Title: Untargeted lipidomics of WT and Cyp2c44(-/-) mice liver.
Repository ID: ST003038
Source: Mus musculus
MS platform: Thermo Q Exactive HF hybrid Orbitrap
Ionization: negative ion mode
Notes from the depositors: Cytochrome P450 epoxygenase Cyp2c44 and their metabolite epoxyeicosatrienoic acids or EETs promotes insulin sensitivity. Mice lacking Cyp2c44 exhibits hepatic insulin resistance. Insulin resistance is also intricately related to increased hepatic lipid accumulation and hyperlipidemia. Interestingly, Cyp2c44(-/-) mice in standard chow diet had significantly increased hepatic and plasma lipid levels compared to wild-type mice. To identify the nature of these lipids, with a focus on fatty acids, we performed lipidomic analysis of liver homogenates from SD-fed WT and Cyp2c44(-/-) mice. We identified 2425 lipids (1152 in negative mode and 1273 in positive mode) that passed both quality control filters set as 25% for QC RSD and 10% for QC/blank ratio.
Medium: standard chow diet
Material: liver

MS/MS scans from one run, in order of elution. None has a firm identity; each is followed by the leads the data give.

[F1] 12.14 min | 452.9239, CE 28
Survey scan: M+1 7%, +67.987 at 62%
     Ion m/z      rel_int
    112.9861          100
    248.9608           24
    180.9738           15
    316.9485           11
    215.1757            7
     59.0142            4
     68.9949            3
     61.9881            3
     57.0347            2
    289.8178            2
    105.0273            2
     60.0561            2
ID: Reads as inorganic or metal-containing ion.

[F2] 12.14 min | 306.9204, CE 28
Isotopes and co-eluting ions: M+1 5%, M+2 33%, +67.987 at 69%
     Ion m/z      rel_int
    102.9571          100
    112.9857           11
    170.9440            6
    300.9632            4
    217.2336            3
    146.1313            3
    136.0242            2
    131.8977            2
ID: Reads as inorganic or metal-containing ion.

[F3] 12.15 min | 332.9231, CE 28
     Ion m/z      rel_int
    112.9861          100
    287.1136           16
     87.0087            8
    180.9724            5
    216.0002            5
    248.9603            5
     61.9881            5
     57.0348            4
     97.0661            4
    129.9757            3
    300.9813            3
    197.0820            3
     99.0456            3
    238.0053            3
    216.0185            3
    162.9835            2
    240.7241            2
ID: Reads as inorganic or metal-containing ion. The spectrum may be mixed.

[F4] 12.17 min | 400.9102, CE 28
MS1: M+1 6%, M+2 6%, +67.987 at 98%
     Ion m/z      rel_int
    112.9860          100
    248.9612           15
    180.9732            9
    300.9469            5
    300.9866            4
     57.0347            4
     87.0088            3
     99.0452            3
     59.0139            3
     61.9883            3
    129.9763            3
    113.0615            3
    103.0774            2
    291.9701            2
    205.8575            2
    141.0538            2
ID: Probably not a sample metabolite as such: salt cluster ion, C6O6F9NaK-.

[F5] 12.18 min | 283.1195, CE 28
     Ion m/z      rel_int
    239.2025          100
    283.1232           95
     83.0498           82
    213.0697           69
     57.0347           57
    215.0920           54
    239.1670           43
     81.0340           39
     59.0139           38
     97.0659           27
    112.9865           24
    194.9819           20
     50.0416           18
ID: Tentative composition C14H19O6-. The call may need more than this one scan. The spectrum may be mixed.
Peaks: 215.0920 = C10H15O5- loss of C4H4O; 97.0659 = C6H9O- loss of C8H10O5; 83.0498 = C5H7O-; 81.0340 = C5H5O-; 59.0139 = C2H3O2-; 57.0347 = C3H5O-

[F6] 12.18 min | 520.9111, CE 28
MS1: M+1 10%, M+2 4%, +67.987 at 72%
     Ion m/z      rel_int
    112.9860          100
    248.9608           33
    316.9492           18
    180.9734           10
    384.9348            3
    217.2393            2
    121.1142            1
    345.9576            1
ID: Reads as inorganic or metal-containing ion.

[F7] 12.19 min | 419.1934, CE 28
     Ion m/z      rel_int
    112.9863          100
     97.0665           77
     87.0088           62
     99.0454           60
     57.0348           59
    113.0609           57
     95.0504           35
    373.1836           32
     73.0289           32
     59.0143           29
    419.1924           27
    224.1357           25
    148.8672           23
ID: Tentative composition C19H31O10-. A better scan would help confirm this. The spectrum may be mixed.
Peaks: 419.1924 = precursor; 113.0609 = C6H9O2-; 99.0454 = C5H7O2-; 97.0665 = C6H9O-; 95.0504 = C6H7O-; 87.0088 = C3H3O3-; 73.0289 = C3H5O2-; 59.0143 = C2H3O2-; 57.0348 = C3H5O-

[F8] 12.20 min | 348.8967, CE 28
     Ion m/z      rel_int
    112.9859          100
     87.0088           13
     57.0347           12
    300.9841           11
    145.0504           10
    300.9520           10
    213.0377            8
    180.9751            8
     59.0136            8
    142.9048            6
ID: Reads as inorganic or metal-containing ion. The spectrum may be mixed.
